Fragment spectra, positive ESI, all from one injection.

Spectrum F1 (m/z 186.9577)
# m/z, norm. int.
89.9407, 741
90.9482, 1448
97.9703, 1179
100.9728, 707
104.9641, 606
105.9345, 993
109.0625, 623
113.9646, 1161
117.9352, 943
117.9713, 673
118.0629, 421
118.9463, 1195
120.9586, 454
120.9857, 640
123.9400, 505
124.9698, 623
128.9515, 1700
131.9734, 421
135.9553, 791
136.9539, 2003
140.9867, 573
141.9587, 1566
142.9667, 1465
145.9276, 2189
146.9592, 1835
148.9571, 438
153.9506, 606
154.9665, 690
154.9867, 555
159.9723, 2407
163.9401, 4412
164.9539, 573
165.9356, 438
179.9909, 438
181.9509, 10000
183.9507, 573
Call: Likely inorganic or metal-containing ion. RT = 0.5 min

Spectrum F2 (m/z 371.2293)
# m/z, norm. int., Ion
87.0441, 665, C4H7O2+
89.0605, 10000, C4H9O2+
90.0628, 565, 
95.0543, 407, 
107.0712, 1247, C4H11O3+
129.0563, 964, 
133.0871, 9395, 
135.1160, 357, 
151.1055, 324, 
163.1514, 333, 
165.1676, 416, 
177.1125, 4048, C8H17O4+
178.1167, 449, 
195.0627, 341, 
221.1368, 1346, C10H21O5+
239.1490, 349, 
252.8873, 316, 
259.9412, 349, 
265.1674, 881, 
268.9791, 308, 
270.8452, 333, 
283.1739, 715, C12H27O7+ loss of C4H8O2
321.8727, 308, 
327.1982, 1089, 
369.0648, 457, 
369.1818, 391, 
369.2964, 324, 
369.3521, 416, 
371.2265, 2686, precursor
Call: Best ion formula, uncertain: C16H35O9+. A better scan would help confirm this. RT = 0.5 min

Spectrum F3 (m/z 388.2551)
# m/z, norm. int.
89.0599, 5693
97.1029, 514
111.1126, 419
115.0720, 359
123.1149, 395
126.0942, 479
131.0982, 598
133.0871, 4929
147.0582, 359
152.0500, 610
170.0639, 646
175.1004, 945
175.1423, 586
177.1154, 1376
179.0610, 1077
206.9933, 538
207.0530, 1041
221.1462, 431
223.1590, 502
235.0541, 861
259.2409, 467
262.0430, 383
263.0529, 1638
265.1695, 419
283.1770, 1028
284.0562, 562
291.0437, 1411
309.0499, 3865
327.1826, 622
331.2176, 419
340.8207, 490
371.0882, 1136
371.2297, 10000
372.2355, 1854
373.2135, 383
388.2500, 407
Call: Ion formula C16H38NO9+; adduct and structure open. RT = 0.6 min

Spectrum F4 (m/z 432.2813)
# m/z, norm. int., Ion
87.0462, 613, 
89.0605, 8999, C4H9O2+ from *CCOCCO
107.0730, 436, 
118.9660, 342, 
120.9590, 472, 
132.9166, 330, 
133.0856, 10000, C6H13O3+ from *CCOCCOCCO
134.0956, 684, 
136.0386, 531, 
162.1235, 366, 
165.0498, 424, 
169.9325, 354, 
177.1130, 6074, C8H17O4+ from *CCOCCOCCOCCO
178.0967, 366, 
178.1166, 543, 
221.1332, 1404, C17H17+
227.0429, 354, 
236.1177, 354, 
239.1481, 602, C10H23O6+ from *OCCOCCOCCOCCOCCO
250.0499, 330, 
267.9863, 342, 
269.9834, 354, 
297.2083, 366, 
308.9741, 578, 
311.2731, 342, 
327.1996, 967, C14H31O8+ from *OCCOCCOCCOCCOCCOCCOCCO
327.9846, 389, 
335.1778, 448, 
351.9776, 554, 
371.2296, 755, 
396.9888, 354, 
403.9208, 401, 
415.2536, 8057, C18H39O10+ loss of NH3
416.2571, 3491, 
417.2538, 436, 
430.1236, 448, 
Call: [M+NH4]+ of C18H38O10, probably Nonaethylene glycol, OCCOCCOCCOCCOCCOCCOCCOCCOCCO. RT = 0.6 min.
Possible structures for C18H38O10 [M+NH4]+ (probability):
Nonaethylene glycol, OCCOCCOCCOCCOCCOCCOCCOCCOCCO 0.83
other 0.17

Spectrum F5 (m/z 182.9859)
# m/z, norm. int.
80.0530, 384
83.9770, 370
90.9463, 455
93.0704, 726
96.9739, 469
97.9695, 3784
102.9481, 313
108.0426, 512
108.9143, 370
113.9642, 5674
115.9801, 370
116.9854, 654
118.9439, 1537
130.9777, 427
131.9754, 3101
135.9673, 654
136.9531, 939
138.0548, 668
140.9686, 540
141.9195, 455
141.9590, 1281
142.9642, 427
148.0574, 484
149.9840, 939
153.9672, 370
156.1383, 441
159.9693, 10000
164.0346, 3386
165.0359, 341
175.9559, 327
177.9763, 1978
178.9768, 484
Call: Likely inorganic or metal-containing ion. RT = 0.7 min

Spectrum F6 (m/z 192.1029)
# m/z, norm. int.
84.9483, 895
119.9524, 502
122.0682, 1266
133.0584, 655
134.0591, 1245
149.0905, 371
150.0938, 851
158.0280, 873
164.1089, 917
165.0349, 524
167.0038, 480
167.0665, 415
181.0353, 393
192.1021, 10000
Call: Best ion formula, uncertain: C11H14NO2+. A better scan would help confirm this. RT = 0.8 min

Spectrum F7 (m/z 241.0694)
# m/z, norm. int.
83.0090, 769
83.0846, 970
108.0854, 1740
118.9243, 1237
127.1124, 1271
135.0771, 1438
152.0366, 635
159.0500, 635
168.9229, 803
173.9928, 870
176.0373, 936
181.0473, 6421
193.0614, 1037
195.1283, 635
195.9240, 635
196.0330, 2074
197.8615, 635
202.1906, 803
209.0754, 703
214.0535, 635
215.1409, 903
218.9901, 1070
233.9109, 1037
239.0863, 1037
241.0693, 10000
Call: Ion formula C9H14NaO6+; adduct and structure open. A better scan would help confirm this. RT = 0.8 min

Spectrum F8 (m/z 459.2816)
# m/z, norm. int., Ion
87.0435, 316, 
89.0598, 8457, C4H9O2+
107.0731, 410, 
133.0876, 10000, 
134.0892, 927, 
144.9668, 338, 
159.0484, 316, 
159.0660, 367, 
165.0651, 302, 
177.1126, 2974, C8H17O4+
178.1207, 575, 
182.0914, 352, 
191.1808, 345, 
221.1390, 1559, C10H21O5+
230.0356, 316, 
265.1792, 381, 
283.1913, 302, 
284.1789, 410, 
415.2545, 474, C18H39O10+ loss of C2H4O
459.2869, 1092, 
Call: Ion formula C20H43O11+; adduct and structure open. A better scan would help confirm this. RT = 0.8 min

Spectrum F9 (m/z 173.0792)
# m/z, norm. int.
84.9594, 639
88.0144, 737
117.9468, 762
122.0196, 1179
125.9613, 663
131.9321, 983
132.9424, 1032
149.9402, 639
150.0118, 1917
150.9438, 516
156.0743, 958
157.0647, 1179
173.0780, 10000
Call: Best ion formula, uncertain: C6H14NaO4+. Another ion of the same compound would help confirm this. RT = 1.0 min

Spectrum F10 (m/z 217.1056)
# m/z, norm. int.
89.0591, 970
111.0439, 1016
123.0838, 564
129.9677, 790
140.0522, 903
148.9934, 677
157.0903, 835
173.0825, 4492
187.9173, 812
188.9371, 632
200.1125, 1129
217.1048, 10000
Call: Best ion formula, uncertain: C9H14N4NaO+. A better scan would help confirm this. RT = 1.0 min

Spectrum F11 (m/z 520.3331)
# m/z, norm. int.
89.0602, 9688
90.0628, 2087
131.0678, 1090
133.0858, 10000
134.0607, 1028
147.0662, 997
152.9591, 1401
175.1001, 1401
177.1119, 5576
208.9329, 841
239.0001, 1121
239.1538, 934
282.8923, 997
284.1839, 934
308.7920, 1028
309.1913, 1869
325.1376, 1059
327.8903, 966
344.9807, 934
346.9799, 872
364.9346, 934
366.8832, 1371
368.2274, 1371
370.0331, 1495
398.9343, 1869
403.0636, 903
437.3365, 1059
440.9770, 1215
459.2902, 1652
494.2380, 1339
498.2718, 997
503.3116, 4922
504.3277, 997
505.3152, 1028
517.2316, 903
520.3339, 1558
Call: [M+NH4]+ of C22H46O12, probably undecaethylene glycol, OCCOCCOCCOCCOCCOCCOCCOCCOCCOCCOCCO. RT = 1.1 min

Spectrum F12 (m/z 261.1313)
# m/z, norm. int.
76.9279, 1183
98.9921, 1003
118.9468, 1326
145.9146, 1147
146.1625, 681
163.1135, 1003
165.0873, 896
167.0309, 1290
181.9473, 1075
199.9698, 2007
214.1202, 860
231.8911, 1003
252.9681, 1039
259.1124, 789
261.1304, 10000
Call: Ion formula C10H22NaO6+; adduct and structure open. Another ion of the same compound would help confirm this. RT = 1.1 min

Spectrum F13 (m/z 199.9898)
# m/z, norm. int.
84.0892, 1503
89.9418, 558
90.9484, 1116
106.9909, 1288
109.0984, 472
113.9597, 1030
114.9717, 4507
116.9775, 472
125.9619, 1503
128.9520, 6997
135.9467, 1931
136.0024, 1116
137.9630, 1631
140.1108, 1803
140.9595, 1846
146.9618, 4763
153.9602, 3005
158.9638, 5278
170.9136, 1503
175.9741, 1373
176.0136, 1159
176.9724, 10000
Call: Likely inorganic or metal-containing ion. RT = 1.2 min

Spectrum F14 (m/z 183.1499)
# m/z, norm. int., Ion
85.0639, 411, C5H9O+ loss of C5H10N2
97.9688, 628, 
113.9623, 763, 
131.9737, 741, 
156.1389, 10000, C9H18NO+ loss of HCN
157.1408, 351, 
159.9697, 1029, 
183.1497, 3943, precursor
Call: Ion C10H19N2O+, likely [M+H]+ of C10H18N2O; structure open. A better scan would help confirm this. RT = 1.4 min

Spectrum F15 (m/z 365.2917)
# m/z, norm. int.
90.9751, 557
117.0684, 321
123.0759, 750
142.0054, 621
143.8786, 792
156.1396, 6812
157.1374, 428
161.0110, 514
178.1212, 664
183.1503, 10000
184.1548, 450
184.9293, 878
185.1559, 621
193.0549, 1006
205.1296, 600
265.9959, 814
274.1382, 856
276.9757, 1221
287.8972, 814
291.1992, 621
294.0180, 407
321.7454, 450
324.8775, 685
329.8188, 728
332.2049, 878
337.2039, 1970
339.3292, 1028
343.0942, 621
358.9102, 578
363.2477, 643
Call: Ion formula C20H37N4O2+; adduct and structure open. A better scan would help confirm this. RT = 1.4 min

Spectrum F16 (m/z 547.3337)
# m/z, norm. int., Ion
87.0447, 1556, C4H7O2+
89.0605, 5732, C4H9O2+ from *CCOCCO
90.0625, 626, 
129.0530, 562, 
131.0711, 1637, C6H11O3+
133.0859, 10000, C6H13O3+ from *CCOCCOCCO
150.9868, 674, C3H3O7+
177.1131, 3982, 
179.1254, 899, 
182.0030, 465, 
182.8807, 530, 
211.0621, 530, 
221.1348, 562, 
246.0555, 722, 
250.9152, 433, 
251.1203, 626, 
265.1642, 514, C12H25O6+ from *CCOCCOCCOCCOCCOCCO
270.2422, 578, 
283.1763, 706, C12H27O7+ from *OCCOCCOCCOCCOCCOCCO
293.1147, 546, 
313.1957, 706, 
319.9386, 401, 
334.1604, 530, 
336.1773, 530, 
365.1556, 818, 
392.2813, 706, 
422.7856, 530, 
427.1952, 450, 
437.0778, 450, 
446.3530, 818, 
448.8775, 433, 
459.2783, 610, C20H43O11+ from *OCCOCCOCCOCCOCCOCCOCCOCCOCCOCCO
503.2783, 465, 
503.3235, 578, 
521.2277, 498, 
547.3390, 722, 
Call: [M+H]+ of C24H50O13, probably dodecaethylene glycol, OCCOCCOCCOCCOCCOCCOCCOCCOCCOCCOCCOCCO. RT = 1.6 min.
Possible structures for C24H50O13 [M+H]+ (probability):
dodecaethylene glycol, OCCOCCOCCOCCOCCOCCOCCOCCOCCOCCOCCOCCO 0.83
OCCOCCOCCOCCOCCOCCCCOCCOCCOCCOCCOCCOO 0.03
other 0.14

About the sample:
Source: Homo sapiens
Mass spectrometer: maXis
Study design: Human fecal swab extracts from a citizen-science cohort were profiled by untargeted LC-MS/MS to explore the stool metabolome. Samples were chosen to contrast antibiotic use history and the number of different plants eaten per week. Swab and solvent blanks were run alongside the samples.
Material: feces (swab extract)
Extract: 90% ethanol
Dataset: AMG 500 09202016
Keywords: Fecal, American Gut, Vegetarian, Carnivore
